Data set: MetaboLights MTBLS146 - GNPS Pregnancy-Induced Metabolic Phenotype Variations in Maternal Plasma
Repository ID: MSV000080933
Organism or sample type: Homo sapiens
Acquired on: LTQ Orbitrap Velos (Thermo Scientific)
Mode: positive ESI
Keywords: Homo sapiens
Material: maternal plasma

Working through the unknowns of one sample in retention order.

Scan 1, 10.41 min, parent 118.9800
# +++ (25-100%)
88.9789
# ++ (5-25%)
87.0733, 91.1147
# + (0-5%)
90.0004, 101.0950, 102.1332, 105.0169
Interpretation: Reads as inorganic or metal-containing ion. A better scan would help confirm this. Estimated probability 0.78.

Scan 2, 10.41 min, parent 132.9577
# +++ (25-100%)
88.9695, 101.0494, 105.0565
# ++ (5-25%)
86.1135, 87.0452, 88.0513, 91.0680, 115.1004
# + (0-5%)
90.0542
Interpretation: Reads as inorganic or metal-containing ion. A better scan would help confirm this. Estimated probability 0.74.

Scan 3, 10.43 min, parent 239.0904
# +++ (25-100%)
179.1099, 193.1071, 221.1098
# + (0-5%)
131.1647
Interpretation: Tentative composition C12H15O5+. A better scan would help confirm this. Some main peaks are unassigned, so the spectrum may be mixed.

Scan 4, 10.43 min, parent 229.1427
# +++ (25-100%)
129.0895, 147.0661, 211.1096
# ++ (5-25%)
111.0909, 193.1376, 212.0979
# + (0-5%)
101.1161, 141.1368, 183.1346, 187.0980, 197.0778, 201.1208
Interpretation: Tentative composition C12H21O4+. A better scan would help confirm this. Some main peaks are unassigned, so the spectrum may be mixed.

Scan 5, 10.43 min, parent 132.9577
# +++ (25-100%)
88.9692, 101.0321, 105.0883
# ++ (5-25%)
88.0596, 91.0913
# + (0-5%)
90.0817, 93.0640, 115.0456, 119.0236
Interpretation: Reads as inorganic or metal-containing ion. A better scan would help confirm this. Estimated probability 0.74.

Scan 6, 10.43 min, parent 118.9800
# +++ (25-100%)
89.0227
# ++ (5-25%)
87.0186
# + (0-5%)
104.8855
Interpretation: Reads as inorganic or metal-containing ion. A better scan would help confirm this. Estimated probability 0.78.

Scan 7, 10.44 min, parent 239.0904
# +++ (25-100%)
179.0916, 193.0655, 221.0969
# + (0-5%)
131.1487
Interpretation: Tentative composition C12H15O5+. A better scan would help confirm this. Some main peaks are unassigned, so the spectrum may be mixed.

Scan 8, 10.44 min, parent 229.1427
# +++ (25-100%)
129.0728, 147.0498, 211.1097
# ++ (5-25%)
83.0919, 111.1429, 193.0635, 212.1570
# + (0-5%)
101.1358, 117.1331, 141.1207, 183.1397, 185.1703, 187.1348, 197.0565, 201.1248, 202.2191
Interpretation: The ion is C12H21O4+. A better scan would help confirm this. Some main peaks are unassigned, so the spectrum may be mixed.

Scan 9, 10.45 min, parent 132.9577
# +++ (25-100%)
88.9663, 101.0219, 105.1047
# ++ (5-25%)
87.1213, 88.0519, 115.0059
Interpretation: Reads as inorganic or metal-containing ion. A better scan would help confirm this. Estimated probability 0.76.

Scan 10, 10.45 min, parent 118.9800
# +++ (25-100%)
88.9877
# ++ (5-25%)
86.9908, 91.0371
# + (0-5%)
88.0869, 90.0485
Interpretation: Reads as inorganic or metal-containing ion. A better scan would help confirm this. Estimated probability 0.78.

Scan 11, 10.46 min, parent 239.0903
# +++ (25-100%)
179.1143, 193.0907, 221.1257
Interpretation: The ion is C12H15O5+. A better scan would help confirm this. Some main peaks are unassigned, so the spectrum may be mixed.

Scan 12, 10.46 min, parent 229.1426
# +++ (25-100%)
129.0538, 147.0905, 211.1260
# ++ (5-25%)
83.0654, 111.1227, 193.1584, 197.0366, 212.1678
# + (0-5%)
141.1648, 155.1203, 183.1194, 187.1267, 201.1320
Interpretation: Tentative composition C12H21O4+. A better scan would help confirm this. Some main peaks are unassigned, so the spectrum may be mixed.

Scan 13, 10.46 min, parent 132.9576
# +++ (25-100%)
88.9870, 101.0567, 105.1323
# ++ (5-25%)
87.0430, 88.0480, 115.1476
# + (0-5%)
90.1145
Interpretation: Reads as inorganic or metal-containing ion. A better scan would help confirm this. Estimated probability 0.74.

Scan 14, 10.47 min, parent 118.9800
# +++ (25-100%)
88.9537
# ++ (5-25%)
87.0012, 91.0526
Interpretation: Reads as inorganic or metal-containing ion. A better scan would help confirm this. Estimated probability 0.78.

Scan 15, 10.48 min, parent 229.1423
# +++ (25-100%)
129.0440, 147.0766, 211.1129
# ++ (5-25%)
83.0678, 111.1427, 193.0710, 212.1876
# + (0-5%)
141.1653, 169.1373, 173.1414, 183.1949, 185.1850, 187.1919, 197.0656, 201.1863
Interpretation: Tentative composition C12H21O4+. A better scan would help confirm this. Some main peaks are unassigned, so the spectrum may be mixed.

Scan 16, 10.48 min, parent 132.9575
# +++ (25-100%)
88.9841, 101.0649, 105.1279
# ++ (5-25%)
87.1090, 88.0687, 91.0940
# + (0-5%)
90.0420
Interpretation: Reads as inorganic or metal-containing ion. A better scan would help confirm this. Estimated probability 0.74.

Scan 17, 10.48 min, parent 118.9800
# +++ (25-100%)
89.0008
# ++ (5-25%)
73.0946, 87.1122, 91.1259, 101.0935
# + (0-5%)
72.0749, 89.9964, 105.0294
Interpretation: Reads as inorganic or metal-containing ion. A better scan would help confirm this. Estimated probability 0.78.

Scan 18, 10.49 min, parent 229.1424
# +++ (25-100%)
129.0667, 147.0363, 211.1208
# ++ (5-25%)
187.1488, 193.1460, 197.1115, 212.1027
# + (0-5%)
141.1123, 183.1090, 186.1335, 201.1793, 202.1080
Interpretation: Tentative composition C12H21O4+. A better scan would help confirm this. Some main peaks are unassigned, so the spectrum may be mixed.

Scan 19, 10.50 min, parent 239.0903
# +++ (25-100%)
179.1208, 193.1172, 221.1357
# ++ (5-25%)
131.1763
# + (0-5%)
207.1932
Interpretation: Tentative composition C12H15O5+. A better scan would help confirm this. Some main peaks are unassigned, so the spectrum may be mixed.

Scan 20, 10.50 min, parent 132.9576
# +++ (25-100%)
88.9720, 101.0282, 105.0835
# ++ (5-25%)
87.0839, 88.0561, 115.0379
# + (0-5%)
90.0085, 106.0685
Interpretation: Reads as inorganic or metal-containing ion. A better scan would help confirm this. Estimated probability 0.76.

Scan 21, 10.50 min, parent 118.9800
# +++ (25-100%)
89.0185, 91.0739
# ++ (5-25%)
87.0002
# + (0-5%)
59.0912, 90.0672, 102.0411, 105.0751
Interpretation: Reads as inorganic or metal-containing ion. A better scan would help confirm this. Estimated probability 0.78.

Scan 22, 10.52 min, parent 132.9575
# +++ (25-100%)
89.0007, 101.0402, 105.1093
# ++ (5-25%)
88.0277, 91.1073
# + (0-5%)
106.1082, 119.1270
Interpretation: Reads as inorganic or metal-containing ion. A better scan would help confirm this. Estimated probability 0.66.
